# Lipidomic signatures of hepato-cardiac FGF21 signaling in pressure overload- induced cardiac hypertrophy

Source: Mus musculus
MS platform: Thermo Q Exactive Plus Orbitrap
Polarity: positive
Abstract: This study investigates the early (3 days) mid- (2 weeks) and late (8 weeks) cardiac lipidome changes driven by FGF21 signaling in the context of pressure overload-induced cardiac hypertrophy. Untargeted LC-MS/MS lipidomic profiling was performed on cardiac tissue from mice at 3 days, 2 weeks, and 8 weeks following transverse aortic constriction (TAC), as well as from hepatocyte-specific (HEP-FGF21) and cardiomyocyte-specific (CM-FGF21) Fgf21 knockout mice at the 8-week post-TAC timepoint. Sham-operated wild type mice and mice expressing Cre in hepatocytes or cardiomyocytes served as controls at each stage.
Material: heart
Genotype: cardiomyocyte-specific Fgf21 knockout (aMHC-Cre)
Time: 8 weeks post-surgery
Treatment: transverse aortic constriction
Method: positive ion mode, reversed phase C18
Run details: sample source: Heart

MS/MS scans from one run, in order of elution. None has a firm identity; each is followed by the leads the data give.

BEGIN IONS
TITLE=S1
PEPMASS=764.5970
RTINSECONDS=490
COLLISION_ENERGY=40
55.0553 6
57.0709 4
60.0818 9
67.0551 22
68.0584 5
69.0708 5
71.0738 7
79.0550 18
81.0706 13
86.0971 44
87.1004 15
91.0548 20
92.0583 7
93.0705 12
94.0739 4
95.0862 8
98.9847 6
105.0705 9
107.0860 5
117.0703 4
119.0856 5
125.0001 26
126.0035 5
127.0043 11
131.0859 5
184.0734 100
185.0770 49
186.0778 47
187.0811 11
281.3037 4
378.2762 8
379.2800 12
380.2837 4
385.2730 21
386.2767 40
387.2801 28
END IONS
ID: Best ion formula, uncertain: C45H83NO6P+. The spectrum may be mixed.
Peak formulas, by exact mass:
- 387.2801 C24H37NO3+•
- 385.2730 C18H42O6P+
- 184.0734 C5H15NO4P+
- 131.0859 C10H11+
- 125.0001 C2H6O4P+
- 119.0856 C9H11+
- 117.0703 C9H9+
- 107.0860 C8H11+
- 105.0705 C8H9+
- 98.9847 H4O4P+
- 95.0862 C7H11+
- 93.0705 C7H9+
- 91.0548 C7H7+
- 86.0971 C5H12N+
- 81.0706 C6H9+
- 79.0550 C6H7+
- 69.0708 C5H9+
- 67.0551 C5H7+
- 60.0818 C3H10N+
- 57.0709 C4H9+
- 55.0553 C4H7+

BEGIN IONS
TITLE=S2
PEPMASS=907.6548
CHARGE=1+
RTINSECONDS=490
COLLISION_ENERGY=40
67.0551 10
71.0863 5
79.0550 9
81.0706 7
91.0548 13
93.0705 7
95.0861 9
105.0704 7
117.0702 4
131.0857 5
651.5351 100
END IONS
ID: Best ion formula, uncertain: C51H92N2O9P+.
Ranked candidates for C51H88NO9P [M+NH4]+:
- CCC=CCC=CCC=CCC=CCC=CCC=CCCC(=O)OC(COC(=O)CCCCCCCCCCCCCCCCC)COP(=O)(O)OCCNC(=O)CCCCC: 30%
- CCC=CCC=CCC=CCC=CCC=CCC=CCCC(=O)OCC(COP(=O)(O)OCCNC(=O)CCCCC)OC(=O)CCCCCCCCCCCCCCCCC: 15%
- other: 55%
Peak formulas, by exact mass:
- 131.0857 C10H11+
- 117.0702 C9H9+
- 105.0704 C8H9+
- 95.0861 C7H11+
- 93.0705 C7H9+
- 91.0548 C7H7+
- 81.0706 C6H9+
- 79.0550 C6H7+
- 71.0863 C5H11+
- 67.0551 C5H7+

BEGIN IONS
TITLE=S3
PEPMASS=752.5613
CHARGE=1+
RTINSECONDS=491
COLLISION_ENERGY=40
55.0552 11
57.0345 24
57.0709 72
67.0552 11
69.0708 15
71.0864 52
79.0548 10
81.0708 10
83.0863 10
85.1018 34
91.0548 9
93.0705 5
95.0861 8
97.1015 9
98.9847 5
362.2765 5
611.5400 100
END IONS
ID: Composition C43H79NO7P+; not identified further. Class: Glycerophospholipids.
Peak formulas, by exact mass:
- 98.9847 H4O4P+
- 97.1015 C7H13+
- 95.0861 C7H11+
- 93.0705 C7H9+
- 91.0548 C7H7+
- 85.1018 C6H13+
- 83.0863 C6H11+
- 81.0708 C6H9+
- 79.0548 C6H7+
- 71.0864 C5H11+
- 69.0708 C5H9+
- 67.0552 C5H7+
- 57.0709 C4H9+
- 57.0345 C3H5O+
- 55.0552 C4H7+
